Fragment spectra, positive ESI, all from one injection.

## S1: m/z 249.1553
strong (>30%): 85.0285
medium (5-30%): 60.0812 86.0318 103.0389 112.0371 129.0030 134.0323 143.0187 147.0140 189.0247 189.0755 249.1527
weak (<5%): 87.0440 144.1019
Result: Fragments with one fitting formula: 60.0812 C3H10N+. It comes off at 20 s.

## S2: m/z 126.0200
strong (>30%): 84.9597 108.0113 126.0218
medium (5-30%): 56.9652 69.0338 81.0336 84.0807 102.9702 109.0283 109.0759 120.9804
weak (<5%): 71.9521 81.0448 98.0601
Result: C2H8NO3S+; most likely C2H7NO3S as [M+H]+. No structure assigned. It comes off at 25 s.

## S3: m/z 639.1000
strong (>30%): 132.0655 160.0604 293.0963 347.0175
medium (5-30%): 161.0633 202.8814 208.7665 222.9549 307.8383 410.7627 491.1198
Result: Fragments with one fitting formula: 160.0604 C6H10NO4+, 132.0655 C5H10NO3+. It comes off at 28 s.

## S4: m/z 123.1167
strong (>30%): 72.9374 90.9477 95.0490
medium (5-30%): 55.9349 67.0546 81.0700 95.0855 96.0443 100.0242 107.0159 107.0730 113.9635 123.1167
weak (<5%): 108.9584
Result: Composition C9H15+; not identified further. May be an in-source fragment. Some main peaks are unassigned, so the spectrum may be mixed. It comes off at 43 s.

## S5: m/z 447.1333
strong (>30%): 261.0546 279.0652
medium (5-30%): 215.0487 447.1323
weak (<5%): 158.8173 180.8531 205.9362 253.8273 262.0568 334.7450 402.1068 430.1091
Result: Candidate ion formulas, none certain: C20H23N4O6S+ 0.64. Top candidate: [M+H]+ of C20H22N4O6S. It comes off at 55 s.

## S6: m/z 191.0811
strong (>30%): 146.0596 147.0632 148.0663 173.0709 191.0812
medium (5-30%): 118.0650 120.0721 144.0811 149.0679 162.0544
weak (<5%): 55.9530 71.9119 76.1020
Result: Losses from the precursor: H2O to 173.0709, CH3NO to 146.0596. Fragments with one fitting formula: 146.0596 C9H8NO+, 144.0811 C10H10N+, 118.0650 C8H8N+. It comes off at 62 s.

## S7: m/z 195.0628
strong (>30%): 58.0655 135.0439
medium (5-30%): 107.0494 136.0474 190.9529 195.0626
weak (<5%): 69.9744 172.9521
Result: Fragments with one fitting formula: 58.0655 C3H8N+. It comes off at 73 s.

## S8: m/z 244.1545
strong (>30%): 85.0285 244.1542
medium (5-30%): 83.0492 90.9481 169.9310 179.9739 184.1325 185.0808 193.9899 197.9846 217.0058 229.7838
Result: Best ion formula, uncertain: C12H22NO4+. The call may need more than this one scan. It comes off at 74 s.
Assigned peaks: 244.1542 C12H22NO4+ precursor | 185.0808 C9H13O4+ (loss of C3H9N) | 184.1325 C10H18NO2+ (loss of C2H4O2) | 85.0285 C4H5O2+ | 83.0492 C5H7O+

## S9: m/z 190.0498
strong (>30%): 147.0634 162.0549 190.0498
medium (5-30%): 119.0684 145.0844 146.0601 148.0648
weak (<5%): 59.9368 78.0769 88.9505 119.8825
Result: Best ion formula, uncertain: C10H8NO3+. It comes off at 76 s.
Assigned peaks: 190.0498 C10H8NO3+ precursor | 162.0549 C9H8NO2+ (loss of CO) | 146.0601 C9H8NO+ (loss of CO2)
Chance of each structure for C10H7NO3 [M+H]+: 0.24 Kynurenic acid, O=C(O)c1cc(=O)c2ccccc2[nH]1 | 0.04 8-hydroxy-2-quinolinecarboxylic acid, O=C(O)c1ccc2cccc(O)c2n1 | 0.72 not listed

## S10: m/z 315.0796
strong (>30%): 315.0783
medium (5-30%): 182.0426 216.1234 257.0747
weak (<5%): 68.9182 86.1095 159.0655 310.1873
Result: Likely EDTA, O=C(O)CN(CCN(CC(=O)O)CC(=O)O)CC(=O)O (C10H16N2O8, [M+Na]+). Likely class: Carboxylic acids and derivatives. It comes off at 81 s.
Assigned peaks: 315.0783 C10H16N2NaO8+ precursor | 257.0747 C8H14N2NaO6+ (loss of C2H2O2) | 182.0426 C6H9NNaO4+ | 159.0655 C7H11O4+
Chance of each structure for C10H16N2O8 [M+Na]+: 0.83 EDTA, O=C(O)CN(CCN(CC(=O)O)CC(=O)O)CC(=O)O | 0.17 not listed

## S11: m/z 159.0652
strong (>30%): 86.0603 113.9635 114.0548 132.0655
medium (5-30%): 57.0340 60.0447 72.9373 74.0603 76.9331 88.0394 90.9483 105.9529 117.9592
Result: Best ion formula, uncertain: C7H11O4+. The call may need more than this one scan. Some main peaks are unassigned, so the spectrum may be mixed. It comes off at 95 s.

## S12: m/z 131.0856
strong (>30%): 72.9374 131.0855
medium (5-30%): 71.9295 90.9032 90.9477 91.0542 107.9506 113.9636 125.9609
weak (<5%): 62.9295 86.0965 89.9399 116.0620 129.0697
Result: Best ion formula, uncertain: C10H11+. It comes off at 168 s.

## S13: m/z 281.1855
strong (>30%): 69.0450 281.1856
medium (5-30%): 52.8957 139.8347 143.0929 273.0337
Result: C15H25N2O3+; most likely C15H24N2O3 as [M+H]+. No structure assigned. It comes off at 170 s.
Assigned peaks: 281.1856 C15H25N2O3+ precursor | 69.0450 C3H5N2+

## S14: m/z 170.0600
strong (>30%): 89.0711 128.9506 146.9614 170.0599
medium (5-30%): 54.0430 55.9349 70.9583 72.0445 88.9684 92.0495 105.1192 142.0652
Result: Composition C11H8NO+; not identified further. It comes off at 177 s.

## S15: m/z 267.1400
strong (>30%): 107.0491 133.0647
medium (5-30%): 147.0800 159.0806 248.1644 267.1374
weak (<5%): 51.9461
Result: Best ion formula, uncertain: C18H19O2+. It comes off at 190 s.
Assigned peaks: 267.1374 C18H19O2+ precursor | 159.0806 C11H11O+ | 147.0800 C10H11O+ | 133.0647 C9H9O+ | 107.0491 C7H7O+
Chance of each structure for C18H22O4 [M+H-2H2O]+: 0.20 Enterodiol, OCC(Cc1cccc(O)c1)C(CO)Cc1cccc(O)c1 | 0.80 not listed

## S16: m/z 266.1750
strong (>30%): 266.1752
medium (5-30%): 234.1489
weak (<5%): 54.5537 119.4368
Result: C15H24NO3+; most likely C15H23NO3 as [M+H]+. No structure assigned. This scan alone may not settle the call. It comes off at 203 s.
Assigned peaks: 266.1752 C15H24NO3+ precursor | 234.1489 C14H20NO2+ (loss of CH4O)

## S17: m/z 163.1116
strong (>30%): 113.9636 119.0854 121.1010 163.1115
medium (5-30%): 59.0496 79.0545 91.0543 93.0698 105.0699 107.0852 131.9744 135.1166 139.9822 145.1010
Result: Composition C11H15O+; not identified further. It comes off at 213 s.
Assigned peaks: 163.1115 C11H15O+ precursor | 145.1010 C11H13+ (loss of H2O) | 135.1166 C10H15+ (loss of CO) | 121.1010 C9H13+ (loss of C2H2O) | 119.0854 C9H11+ (loss of C2H4O) | 107.0852 C8H11+ (loss of C3H4O) | 105.0699 C8H9+ (loss of C3H6O) | 93.0698 C7H9+ (loss of C4H6O) | 91.0543 C7H7+ (loss of C4H8O) | 79.0545 C6H7+ (loss of C5H8O) | 59.0496 C3H7O+

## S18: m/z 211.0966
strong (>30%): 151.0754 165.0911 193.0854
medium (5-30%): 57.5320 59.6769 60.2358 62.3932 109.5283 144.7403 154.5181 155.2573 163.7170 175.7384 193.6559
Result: [M+H]+ of C11H14O4; a weak lead is 3-(3,5-dimethoxyphenyl)propanoic acid, COc1cc(CCC(=O)O)cc(OC)c1 or something close to it. Likely class: Phenylpropanoic acids. It comes off at 234 s.
Assigned peaks: 193.0854 C11H13O3+ (loss of H2O) | 165.0911 C10H13O2+ (loss of CH2O2) | 151.0754 C9H11O2+ (loss of C2H4O2)
Chance of each structure for C11H14O4 [M+H]+: 0.38 3-(3,5-dimethoxyphenyl)propanoic acid, COc1cc(CCC(=O)O)cc(OC)c1 | 0.62 not listed

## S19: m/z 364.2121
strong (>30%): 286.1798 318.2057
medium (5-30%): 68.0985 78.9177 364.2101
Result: C20H30NO5+; most likely C20H29NO5 as [M+H]+. No structure assigned. It comes off at 235 s.
Assigned peaks: 364.2101 C20H30NO5+ precursor | 318.2057 C19H28NO3+ (loss of CH2O2) | 286.1798 C18H24NO2+ (loss of C2H6O3)

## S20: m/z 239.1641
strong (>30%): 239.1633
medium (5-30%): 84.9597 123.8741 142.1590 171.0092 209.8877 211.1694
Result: Best ion formula, uncertain: C14H23O3+. It comes off at 252 s.

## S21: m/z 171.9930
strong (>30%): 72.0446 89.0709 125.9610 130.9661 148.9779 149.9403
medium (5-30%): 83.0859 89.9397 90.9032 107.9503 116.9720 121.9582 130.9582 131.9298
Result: Likely inorganic or metal-containing ion. It comes off at 252 s.

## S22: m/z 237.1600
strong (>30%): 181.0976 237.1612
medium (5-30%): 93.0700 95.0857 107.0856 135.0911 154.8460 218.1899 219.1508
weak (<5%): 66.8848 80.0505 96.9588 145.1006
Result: Best ion formula, uncertain: C13H21N2O2+. It comes off at 264 s.
Assigned peaks: 237.1612 C13H21N2O2+ precursor | 181.0976 C9H13N2O2+ (loss of C4H8) | 145.1006 C11H13+ (loss of C2H8N2O2) | 135.0911 C8H11N2+ | 107.0856 C8H11+ | 95.0857 C7H11+ | 93.0700 C7H9+

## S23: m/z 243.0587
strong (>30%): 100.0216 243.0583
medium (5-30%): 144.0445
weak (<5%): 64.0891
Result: C13H11N2OS+; most likely C13H10N2OS as [M+H]+. No structure assigned. It comes off at 290 s.
Assigned peaks: 243.0583 C13H11N2OS+ precursor | 144.0445 C9H6NO+ (loss of C4H5NS) | 100.0216 C4H6NS+
Chance of each structure for C13H10N2OS [M+H]+: 0.12 2-(1-benzofuran-3-yl)-6-methyl-1H-pyrimidine-4-thione, Cc1cc(=S)nc(-c2coc3ccccc23)[nH]1 | 0.04 2-(1-benzofuran-2-yl)-6-methyl-1H-pyrimidine-4-thione, Cc1cc(=S)nc(-c2cc3ccccc3o2)[nH]1 | 0.84 not listed

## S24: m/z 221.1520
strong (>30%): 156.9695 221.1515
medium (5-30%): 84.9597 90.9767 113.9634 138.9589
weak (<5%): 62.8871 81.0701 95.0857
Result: Composition C12H22NaO2+; not identified further. This ion alone may not settle the call. Some main peaks are unassigned, so the spectrum may be mixed. It comes off at 292 s.

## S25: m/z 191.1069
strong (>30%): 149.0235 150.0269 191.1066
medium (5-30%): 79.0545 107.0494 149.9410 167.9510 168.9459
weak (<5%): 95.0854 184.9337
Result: Composition C12H15O2+; not identified further. This scan alone may not settle the call. Some main peaks are unassigned, so the spectrum may be mixed. It comes off at 298 s.

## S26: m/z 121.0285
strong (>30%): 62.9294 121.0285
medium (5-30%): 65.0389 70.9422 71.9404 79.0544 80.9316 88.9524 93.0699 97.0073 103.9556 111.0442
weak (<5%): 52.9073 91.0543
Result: Composition C7H5O2+; not identified further. It comes off at 299 s.

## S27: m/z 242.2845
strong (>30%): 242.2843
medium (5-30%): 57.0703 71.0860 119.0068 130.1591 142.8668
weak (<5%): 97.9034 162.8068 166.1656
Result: Composition C16H36N+; not identified further. Likely class: Organonitrogen compounds. This scan alone may not settle the call. It comes off at 321 s.
Assigned peaks: 242.2843 C16H36N+ precursor | 130.1591 C8H20N+ | 71.0860 C5H11+ | 57.0703 C4H9+

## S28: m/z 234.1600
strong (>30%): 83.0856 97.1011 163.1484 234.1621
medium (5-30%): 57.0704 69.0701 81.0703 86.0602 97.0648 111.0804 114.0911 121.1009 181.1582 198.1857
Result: Candidate ion formulas, none certain: C13H20N3O+ 0.57. If C13H20N3O+: assigned ions: 163.1484 C12H19+, 121.1009 C9H13+, 114.0911 C6H12NO+, 111.0804 C7H11O+, 97.1011 C7H13+, 97.0648 C6H9O+, 86.0602 C4H8NO+, 83.0856 C6H11+, 81.0703 C6H9+, 69.0701 C5H9+, 57.0704 C4H9+. It comes off at 340 s.

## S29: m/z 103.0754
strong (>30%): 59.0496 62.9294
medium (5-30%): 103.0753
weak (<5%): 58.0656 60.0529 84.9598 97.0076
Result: C5H11O2+; most likely C5H10O2 as [M+H]+. No structure assigned. It comes off at 343 s.
Assigned peaks: 103.0753 C5H11O2+ precursor | 59.0496 C3H7O+ (loss of C2H4O)
Chance of each structure for C5H10O2 [M+H]+: 0.07 2,4-Dimethyl-1,3-dioxolane, CC1COC(C)O1 | 0.07 2,2-dimethyl-1,3-dioxolane, CC1(C)OCCO1 | 0.86 not listed

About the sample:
Source: Mus musculus
Acquired on: Q Exactive
Run details: material: blood plasma; time: day 64; treatment: heat-killed Mycobacterium vaccae immunization; method: C18 reverse phase, positive mode, Q Exactive; setting: chronic disruption of rhythms; strain: C57BL/6N; social defeat: no (home cage control); latitude and longitude as deposited: 40.10 N, 107.25 W
Data set: ONR Primary - plasma
